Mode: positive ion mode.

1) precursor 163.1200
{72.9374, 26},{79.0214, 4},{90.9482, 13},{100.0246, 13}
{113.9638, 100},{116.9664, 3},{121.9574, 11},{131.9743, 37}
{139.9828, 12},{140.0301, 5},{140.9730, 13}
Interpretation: Likely inorganic or metal-containing ion. Confidence 0.80. Retention time: 609 s.

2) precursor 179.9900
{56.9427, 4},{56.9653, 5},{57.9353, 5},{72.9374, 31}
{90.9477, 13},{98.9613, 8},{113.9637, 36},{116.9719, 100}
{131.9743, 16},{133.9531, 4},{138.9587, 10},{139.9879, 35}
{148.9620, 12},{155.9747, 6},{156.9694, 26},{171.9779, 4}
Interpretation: Likely inorganic or metal-containing ion. Confidence 0.80. Retention time: 619 s.

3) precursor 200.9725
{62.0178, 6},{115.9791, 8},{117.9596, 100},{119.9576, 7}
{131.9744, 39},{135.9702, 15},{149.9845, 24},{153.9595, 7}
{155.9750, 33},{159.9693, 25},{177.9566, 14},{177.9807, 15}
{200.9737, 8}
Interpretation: Likely inorganic or metal-containing ion. Confidence 0.80. Retention time: 611 s.

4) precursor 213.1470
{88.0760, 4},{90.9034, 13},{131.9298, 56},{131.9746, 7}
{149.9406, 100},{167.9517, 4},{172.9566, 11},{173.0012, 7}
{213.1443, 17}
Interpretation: Likely inorganic or metal-containing ion. Confidence 0.80. Retention time: 616 s.

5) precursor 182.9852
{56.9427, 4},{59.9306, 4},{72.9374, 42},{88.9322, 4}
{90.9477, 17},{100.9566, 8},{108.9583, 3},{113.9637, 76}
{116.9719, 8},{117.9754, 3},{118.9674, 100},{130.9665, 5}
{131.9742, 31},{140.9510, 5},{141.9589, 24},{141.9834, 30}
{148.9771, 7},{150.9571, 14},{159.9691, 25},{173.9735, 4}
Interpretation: Likely inorganic or metal-containing ion. Confidence 0.80. Retention time: 621 s.

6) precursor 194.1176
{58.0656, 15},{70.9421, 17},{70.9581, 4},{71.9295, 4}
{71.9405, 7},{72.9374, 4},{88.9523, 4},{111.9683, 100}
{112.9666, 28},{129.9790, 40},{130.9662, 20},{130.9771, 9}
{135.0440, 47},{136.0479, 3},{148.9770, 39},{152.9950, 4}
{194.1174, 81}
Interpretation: Ion C11H16NO2+, likely [M]+ of C11H16NO2; structure open. Some main peaks are unassigned, so the spectrum may be mixed. Retention time: 622 s.

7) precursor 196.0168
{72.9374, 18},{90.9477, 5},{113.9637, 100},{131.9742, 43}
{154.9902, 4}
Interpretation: Likely inorganic or metal-containing ion. Confidence 0.80. Retention time: 613 s.

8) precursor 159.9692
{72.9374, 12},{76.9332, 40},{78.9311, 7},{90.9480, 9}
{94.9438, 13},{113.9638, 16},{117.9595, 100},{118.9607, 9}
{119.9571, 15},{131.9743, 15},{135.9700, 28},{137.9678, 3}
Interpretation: Likely inorganic or metal-containing ion. Confidence 0.80. Retention time: 612 s.

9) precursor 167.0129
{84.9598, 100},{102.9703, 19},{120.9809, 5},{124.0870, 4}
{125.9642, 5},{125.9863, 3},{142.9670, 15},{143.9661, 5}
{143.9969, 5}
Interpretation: Likely inorganic or metal-containing ion. Confidence 0.80. Retention time: 607 s.

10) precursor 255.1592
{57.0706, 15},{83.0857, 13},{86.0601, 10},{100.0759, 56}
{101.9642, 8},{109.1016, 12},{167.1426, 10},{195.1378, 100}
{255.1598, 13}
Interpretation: Ion C14H23O4+, likely [M+H]+ of C14H22O4; structure open. This scan alone may not settle the call. Confidence 0.85. Retention time: 620 s.
Peaks: 255.1598 C14H23O4+ precursor; 195.1378 C12H19O2+ (C2H4O2 lost); 167.1426 C11H19O+ (C3H4O3 lost); 109.1016 C8H13+; 83.0857 C6H11+; 57.0706 C4H9+

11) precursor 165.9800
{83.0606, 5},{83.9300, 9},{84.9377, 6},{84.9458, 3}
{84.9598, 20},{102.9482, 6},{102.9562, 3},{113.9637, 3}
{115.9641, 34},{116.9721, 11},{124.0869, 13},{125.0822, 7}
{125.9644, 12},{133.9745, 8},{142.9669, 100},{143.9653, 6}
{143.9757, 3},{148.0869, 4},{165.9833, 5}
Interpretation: Likely inorganic or metal-containing ion. Confidence 0.80. Retention time: 620 s.

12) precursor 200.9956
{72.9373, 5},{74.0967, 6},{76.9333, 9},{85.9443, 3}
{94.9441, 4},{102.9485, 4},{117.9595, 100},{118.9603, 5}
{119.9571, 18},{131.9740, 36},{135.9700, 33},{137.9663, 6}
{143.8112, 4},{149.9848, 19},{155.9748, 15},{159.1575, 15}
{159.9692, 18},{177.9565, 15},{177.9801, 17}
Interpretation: Likely inorganic or metal-containing ion. Confidence 0.80. Retention time: 620 s.

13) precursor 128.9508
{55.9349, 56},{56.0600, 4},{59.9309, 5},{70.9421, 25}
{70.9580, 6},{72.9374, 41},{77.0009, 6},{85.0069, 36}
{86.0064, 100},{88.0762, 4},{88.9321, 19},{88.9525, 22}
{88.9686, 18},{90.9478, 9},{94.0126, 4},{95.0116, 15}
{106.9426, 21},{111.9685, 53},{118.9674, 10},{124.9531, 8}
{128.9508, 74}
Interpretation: Likely inorganic or metal-containing ion. Confidence 0.80. Retention time: 609 s.

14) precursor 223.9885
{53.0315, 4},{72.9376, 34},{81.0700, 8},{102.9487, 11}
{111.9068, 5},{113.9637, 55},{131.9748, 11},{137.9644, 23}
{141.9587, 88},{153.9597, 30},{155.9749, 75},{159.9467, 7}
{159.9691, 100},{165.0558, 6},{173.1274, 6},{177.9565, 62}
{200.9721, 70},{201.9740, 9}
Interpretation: Likely inorganic or metal-containing ion. Confidence 0.80. Retention time: 619 s.

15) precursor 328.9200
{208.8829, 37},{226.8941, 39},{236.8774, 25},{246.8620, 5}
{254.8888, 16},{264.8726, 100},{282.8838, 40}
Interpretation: Likely inorganic or metal-containing ion. Confidence 0.80. Retention time: 610 s.

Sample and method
Acquired on: Q Exactive
Sample metadata: run type: blank; method: C18 reversed-phase UHPLC, Q Exactive, positive mode
Dataset: SEED - Rat Cecum
